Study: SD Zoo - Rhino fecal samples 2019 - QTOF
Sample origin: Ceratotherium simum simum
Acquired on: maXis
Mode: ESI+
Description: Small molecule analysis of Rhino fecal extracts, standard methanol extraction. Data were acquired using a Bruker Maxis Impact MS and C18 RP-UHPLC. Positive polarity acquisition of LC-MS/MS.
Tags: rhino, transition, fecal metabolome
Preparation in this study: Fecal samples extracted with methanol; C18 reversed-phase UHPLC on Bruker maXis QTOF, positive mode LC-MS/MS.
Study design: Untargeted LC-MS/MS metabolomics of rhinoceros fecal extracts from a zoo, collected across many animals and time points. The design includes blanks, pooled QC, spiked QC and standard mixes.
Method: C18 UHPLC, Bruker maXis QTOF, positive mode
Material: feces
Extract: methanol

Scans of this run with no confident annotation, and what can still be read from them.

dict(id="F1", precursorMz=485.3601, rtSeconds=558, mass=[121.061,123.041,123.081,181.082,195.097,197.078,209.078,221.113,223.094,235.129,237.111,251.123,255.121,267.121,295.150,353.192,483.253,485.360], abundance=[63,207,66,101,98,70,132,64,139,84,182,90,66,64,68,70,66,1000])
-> Best ion formula, uncertain: C29H50NaO4+. This ion alone may not settle the call.
Assigned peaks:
m/z 485.360 C29H50NaO4+ precursor
m/z 123.081 C8H11O+

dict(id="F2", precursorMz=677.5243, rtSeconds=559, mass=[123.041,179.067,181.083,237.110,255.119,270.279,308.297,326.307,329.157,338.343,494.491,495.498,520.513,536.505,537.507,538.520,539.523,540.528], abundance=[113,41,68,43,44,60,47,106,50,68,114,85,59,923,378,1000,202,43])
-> Mass differences fit C2H8NO4P to 536.505. Ranked ion formulas (unconfirmed): C36H74N2O7P+, score 0.08. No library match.

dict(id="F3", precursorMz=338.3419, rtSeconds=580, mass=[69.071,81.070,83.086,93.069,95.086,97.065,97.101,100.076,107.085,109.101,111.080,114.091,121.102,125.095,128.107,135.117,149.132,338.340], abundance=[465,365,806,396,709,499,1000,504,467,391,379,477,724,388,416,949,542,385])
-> Ion C22H44NO+, likely [M+H]+ of C22H43NO; structure open. Likely class: Fatty Acyls.
Assigned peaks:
m/z 338.340 C22H44NO+ precursor
m/z 149.132 C11H17+
m/z 135.117 C10H15+
m/z 128.107 C7H14NO+
m/z 125.095 C8H13O+
m/z 121.102 C9H13+
m/z 114.091 C6H12NO+
m/z 111.080 C7H11O+
m/z 109.101 C8H13+
m/z 107.085 C8H11+
m/z 100.076 C5H10NO+
m/z 97.101 C7H13+
m/z 97.065 C6H9O+
m/z 95.086 C7H11+
m/z 93.069 C7H9+
m/z 83.086 C6H11+
m/z 81.070 C6H9+
m/z 69.071 C5H9+

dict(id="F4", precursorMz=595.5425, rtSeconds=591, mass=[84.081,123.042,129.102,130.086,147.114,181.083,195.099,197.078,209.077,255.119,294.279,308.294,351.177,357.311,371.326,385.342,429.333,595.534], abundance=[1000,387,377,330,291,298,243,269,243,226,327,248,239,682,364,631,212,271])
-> Tentatively 6-(hexadecanoylamino)-2-(tetradecanoylamino)hexanoic acid, CCCCCCCCCCCCCCCC(=O)NCCCCC(NC(=O)CCCCCCCCCCCCC)C(=O)O or a related isomer (C36H70N2O4, [M+H]+).

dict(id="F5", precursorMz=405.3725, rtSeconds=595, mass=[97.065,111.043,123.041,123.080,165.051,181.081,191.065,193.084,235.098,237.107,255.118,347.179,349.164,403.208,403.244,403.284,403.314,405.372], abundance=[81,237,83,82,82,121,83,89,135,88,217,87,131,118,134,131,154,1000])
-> No formula scored well. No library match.

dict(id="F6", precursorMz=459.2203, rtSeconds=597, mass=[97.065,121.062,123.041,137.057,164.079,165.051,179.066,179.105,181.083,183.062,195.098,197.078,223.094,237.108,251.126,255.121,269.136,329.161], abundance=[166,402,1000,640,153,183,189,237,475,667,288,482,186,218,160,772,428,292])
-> Best ion formula, uncertain: C20H36NaO10+. This ion alone may not settle the call.
Assigned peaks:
m/z 329.161 C16H25O7+
m/z 269.136 C12H22NaO5+
m/z 97.065 C6H9O+

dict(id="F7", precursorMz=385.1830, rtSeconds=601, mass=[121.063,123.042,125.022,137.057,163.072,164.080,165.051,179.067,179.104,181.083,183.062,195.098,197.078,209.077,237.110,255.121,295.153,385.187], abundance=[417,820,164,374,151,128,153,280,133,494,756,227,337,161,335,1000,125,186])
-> Best ion formula, uncertain: C17H30NaO8+.
Assigned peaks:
m/z 385.187 C17H30NaO8+ precursor
m/z 125.022 C4H6NaO3+

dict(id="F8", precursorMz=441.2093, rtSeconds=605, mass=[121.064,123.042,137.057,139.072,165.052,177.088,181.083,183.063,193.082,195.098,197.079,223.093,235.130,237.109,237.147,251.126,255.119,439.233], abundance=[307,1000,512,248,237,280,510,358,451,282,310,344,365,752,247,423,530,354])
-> Ion C20H34NaO9+, likely [M+Na]+ of C20H34O9; structure open. This scan alone may not settle the call.
Assigned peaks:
m/z 139.072 C6H12NaO2+

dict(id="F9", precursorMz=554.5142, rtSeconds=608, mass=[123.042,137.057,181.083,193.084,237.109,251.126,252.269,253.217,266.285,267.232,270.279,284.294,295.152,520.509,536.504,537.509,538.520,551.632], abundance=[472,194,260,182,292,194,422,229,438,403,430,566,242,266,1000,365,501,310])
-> Tentatively the lipid Cer 34:1;O3 (C34H67NO4, [M+H]+).

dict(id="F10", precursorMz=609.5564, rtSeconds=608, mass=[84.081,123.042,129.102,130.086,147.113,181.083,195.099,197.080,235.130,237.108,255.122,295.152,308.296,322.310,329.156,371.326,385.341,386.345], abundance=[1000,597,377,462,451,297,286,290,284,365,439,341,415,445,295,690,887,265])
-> Ion C37H73N2O4+, likely [M+H]+ of C37H72N2O4; structure open.

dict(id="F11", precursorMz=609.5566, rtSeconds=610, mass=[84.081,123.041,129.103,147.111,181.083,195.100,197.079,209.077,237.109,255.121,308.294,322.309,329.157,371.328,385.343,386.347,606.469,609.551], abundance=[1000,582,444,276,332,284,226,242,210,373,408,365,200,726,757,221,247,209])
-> Fragments with one fitting formula: 84.081 C5H10N+. Commonly read as 84.081 (lysine or pipecolate immonium), though other structures fit. No formula scored well. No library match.

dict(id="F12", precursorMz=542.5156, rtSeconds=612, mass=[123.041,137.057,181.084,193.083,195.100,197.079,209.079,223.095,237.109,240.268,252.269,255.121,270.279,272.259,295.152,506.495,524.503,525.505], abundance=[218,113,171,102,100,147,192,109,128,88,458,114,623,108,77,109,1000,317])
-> Ion C33H68NO4+, likely [M+H]+ of C33H67NO4; structure open. This scan alone may not settle the call.
Assigned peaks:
m/z 524.503 C33H66NO3+ loss of H2O
m/z 506.495 C33H64NO2+ loss of 2 H2O
m/z 272.259 C16H34NO2+
m/z 270.279 C17H36NO+
m/z 252.269 C17H34N+
m/z 240.268 C16H34N+

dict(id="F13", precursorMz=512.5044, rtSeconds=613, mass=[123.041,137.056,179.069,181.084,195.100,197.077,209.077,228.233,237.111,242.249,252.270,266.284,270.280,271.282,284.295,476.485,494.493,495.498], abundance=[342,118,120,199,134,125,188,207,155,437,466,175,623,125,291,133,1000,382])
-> Ion C32H66NO3+, likely [M+H]+ of C32H65NO3; structure open.
Assigned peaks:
m/z 494.493 C32H64NO2+ loss of H2O
m/z 476.485 C32H62NO+ loss of 2 H2O
m/z 284.295 C18H38NO+
m/z 270.280 C17H36NO+
m/z 266.284 C18H36N+
m/z 252.270 C17H34N+
m/z 242.249 C15H32NO+
m/z 228.233 C14H30NO+

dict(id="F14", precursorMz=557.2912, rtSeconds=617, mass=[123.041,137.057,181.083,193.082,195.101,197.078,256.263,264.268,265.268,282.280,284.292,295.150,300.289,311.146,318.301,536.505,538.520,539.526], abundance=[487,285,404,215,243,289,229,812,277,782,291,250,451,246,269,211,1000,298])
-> No formula scored well. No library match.

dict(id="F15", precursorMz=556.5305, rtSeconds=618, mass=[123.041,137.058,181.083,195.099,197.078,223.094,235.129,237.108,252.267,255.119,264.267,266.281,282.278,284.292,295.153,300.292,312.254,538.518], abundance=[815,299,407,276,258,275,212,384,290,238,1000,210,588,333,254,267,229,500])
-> Tentatively the lipid Cer 34:0;O3 (C34H69NO4, [M+H]+). Some main peaks are unassigned, so the spectrum may be mixed.

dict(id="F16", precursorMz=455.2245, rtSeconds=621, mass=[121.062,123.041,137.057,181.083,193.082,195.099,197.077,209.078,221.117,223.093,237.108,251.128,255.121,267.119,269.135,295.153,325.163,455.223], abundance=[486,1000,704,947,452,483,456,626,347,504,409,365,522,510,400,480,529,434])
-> Ion C21H36NaO9+, likely [M+Na]+ of C21H36O9; structure open. This scan alone may not settle the call.
Assigned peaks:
m/z 455.223 C21H36NaO9+ precursor
m/z 269.135 C12H22NaO5+

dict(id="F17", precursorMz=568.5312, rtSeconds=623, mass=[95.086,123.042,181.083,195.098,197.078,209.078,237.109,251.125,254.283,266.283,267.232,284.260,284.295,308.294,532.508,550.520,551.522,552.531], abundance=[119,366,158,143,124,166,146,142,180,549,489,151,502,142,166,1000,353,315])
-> Ion C35H70NO4+, likely [M+H]+ of C35H69NO4; structure open.
Assigned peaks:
m/z 550.520 C35H68NO3+ loss of H2O
m/z 532.508 C35H66NO2+ loss of 2 H2O
m/z 308.294 C20H38NO+
m/z 284.295 C18H38NO+
m/z 284.260 C17H34NO2+
m/z 267.232 C17H31O2+
m/z 266.283 C18H36N+
m/z 254.283 C17H36N+
m/z 95.086 C7H11+

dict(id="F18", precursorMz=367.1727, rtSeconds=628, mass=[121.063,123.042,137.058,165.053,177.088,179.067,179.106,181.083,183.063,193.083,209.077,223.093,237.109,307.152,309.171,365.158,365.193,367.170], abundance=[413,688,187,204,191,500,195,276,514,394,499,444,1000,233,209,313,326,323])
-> Ion C17H28NaO7+, likely [M+Na]+ of C17H28O7; structure open. This scan alone may not settle the call.
Assigned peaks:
m/z 367.170 C17H28NaO7+ precursor
m/z 309.171 C17H25O5+ loss of H3NaO2
m/z 307.152 C15H24NaO5+ loss of C2H4O2

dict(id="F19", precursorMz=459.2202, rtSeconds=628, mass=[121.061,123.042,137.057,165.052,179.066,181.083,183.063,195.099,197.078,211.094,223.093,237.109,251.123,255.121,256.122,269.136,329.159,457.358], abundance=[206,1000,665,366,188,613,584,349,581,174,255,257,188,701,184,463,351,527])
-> Best ion formula, uncertain: C20H36NaO10+. This ion alone may not settle the call.
Assigned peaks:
m/z 269.136 C12H22NaO5+

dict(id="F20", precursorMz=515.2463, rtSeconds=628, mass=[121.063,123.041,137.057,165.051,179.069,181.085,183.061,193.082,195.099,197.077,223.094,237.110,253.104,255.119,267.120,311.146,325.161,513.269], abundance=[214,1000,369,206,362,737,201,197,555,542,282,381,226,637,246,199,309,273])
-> Ion C23H40NaO11+, likely [M+Na]+ of C23H40O11; structure open. This scan alone may not settle the call.
Assigned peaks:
m/z 325.161 C15H26NaO6+
m/z 311.146 C14H24NaO6+
m/z 253.104 C11H18NaO5+

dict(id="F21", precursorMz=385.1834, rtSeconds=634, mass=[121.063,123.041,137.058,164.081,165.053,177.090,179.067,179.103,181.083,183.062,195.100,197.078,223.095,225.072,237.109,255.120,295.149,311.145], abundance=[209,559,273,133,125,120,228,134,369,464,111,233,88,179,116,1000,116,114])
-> Best ion formula, uncertain: C17H30NaO8+.
Assigned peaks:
m/z 311.145 C14H24NaO6+ loss of C3H6O2
m/z 225.072 C9H14NaO5+

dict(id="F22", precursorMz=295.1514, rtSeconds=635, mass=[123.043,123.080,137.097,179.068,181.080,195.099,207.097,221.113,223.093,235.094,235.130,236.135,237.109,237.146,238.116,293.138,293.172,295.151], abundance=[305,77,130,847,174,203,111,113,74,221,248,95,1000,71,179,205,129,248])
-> Best ion formula, uncertain: C14H24NaO5+.
Possible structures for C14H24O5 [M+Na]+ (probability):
0.16 1,2-bis[(4S)-2,2-dimethyl-1,3-dioxolan-4-yl]but-3-en-2-ol, C=CC(O)(CC1COC(C)(C)O1)C1COC(C)(C)O1
0.84 something else
Assigned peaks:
m/z 237.146 C12H22NaO3+ loss of C2H2O2
m/z 235.094 C11H16NaO4+ loss of C3H8O
m/z 137.097 C9H13O+
m/z 123.080 C8H11O+

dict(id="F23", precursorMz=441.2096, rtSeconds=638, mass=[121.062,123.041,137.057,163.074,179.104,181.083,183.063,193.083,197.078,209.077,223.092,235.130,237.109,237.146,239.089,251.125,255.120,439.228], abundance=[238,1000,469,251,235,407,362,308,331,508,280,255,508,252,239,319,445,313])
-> Ion C20H34NaO9+, likely [M+Na]+ of C20H34O9; structure open. This scan alone may not settle the call.
Assigned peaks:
m/z 239.089 C10H16NaO5+
m/z 237.146 C12H22NaO3+

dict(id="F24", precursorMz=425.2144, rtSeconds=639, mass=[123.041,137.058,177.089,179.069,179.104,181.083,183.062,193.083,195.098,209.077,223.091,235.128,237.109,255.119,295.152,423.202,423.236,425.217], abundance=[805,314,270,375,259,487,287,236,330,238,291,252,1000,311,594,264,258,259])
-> Ion C20H34NaO8+, likely [M+Na]+ of C20H34O8; structure open.

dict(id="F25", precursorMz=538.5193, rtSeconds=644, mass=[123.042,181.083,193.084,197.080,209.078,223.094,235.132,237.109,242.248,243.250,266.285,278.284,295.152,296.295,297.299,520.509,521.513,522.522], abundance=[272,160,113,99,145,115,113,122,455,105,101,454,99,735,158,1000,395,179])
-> Ion C34H68NO3+, likely [M+H]+ of C34H67NO3; structure open. Likely class: Sphingolipids.
Assigned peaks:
m/z 520.509 C34H66NO2+ loss of H2O
m/z 296.295 C19H38NO+
m/z 278.284 C19H36N+
m/z 266.285 C18H36N+
m/z 242.248 C15H32NO+
